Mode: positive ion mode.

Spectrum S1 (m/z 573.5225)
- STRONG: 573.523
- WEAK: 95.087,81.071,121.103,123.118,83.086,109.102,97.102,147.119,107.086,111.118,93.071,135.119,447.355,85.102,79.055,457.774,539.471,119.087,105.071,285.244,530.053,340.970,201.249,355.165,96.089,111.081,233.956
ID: Small ions: 111.118 C8H15+, 111.081 C7H11O+, 109.102 C8H13+, 107.086 C8H11+, 105.071 C8H9+, 97.102 C7H13+, 95.087 C7H11+, 93.071 C7H9+, 85.102 C6H13+, 83.086 C6H11+, 81.071 C6H9+, 79.055 C6H7+. RT 10.0 min.

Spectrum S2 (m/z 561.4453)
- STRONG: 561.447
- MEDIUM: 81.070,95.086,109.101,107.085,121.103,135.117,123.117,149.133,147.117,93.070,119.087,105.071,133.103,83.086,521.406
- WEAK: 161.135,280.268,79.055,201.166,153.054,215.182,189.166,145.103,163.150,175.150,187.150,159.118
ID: Ion formula probably C33H62NaO5+. RT 10.0 min.
Peak formulas, by exact mass: 79.055 C6H7+; 81.070 C6H9+; 83.086 C6H11+; 93.070 C7H9+; 95.086 C7H11+; 107.085 C8H11+; 109.101 C8H13+; 123.117 C9H15+; 135.117 C10H15+; 147.117 C11H15+; 149.133 C11H17+; 153.054 C8H9O3+; 561.447 C33H62NaO5+ precursor

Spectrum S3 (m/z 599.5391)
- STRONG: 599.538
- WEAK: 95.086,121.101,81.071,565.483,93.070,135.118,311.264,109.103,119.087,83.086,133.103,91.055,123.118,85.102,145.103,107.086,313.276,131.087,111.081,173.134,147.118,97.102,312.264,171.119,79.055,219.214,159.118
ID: Tentative formulas, best first: C40H71O3+ (score 0.51, explains 49%). Top candidate: [M+H]+ of C40H70O3. Assuming C40H71O3+: fragments: 121.101 C9H13+, 111.081 C7H11O+, 107.086 C8H11+, 97.102 C7H13+, 95.086 C7H11+, 93.070 C7H9+, 91.055 C7H7+, 85.102 C6H13+, 83.086 C6H11+, 81.071 C6H9+, 79.055 C6H7+. RT 10.0 min.

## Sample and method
Organisms in the study include: Homo sapiens, Propionibacterium acnes
Mass spectrometer: Q Exactive
Preparation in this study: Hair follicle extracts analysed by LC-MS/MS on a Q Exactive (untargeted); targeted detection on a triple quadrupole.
Study: hair follicles propimycin detection
MassIVE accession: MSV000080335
